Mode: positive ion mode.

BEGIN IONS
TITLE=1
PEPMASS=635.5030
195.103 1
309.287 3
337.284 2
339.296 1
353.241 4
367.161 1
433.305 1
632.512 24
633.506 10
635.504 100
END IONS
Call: Ion formula probably C37H70NaO6+. What was isolated is the M+2 isotope of that ion. RT = 11.1 min

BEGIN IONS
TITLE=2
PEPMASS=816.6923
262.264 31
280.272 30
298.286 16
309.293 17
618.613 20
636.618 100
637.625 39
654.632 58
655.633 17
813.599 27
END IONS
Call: Probably HexCer 41:0;O3, C47H93NO9, as [M+H]+. (p = 0.76). RT = 11.4 min.
Annotated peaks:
- 618.613 = C41H80NO2+
- 637.625 = C45H81O+
- 654.632 = C41H84NO4+

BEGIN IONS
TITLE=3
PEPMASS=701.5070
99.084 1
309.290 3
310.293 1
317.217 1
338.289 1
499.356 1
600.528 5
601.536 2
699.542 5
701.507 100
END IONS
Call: Ion formula probably C39H74O8P+. A better scan would help confirm this. RT = 11.5 min

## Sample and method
Source given for the study: food metagenome
Mass spectrometer: maXis
Study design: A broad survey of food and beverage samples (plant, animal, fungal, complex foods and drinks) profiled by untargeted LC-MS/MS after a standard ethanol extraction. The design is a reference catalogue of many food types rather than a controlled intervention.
Extract: ethanol-water (19:1)
Food category: food_source_complex
Material: PowerBar
Method: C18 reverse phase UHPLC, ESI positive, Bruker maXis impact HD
Setting: solid material, frozen
Dataset: GFOP - Food - Beverage - Data set 1
MassIVE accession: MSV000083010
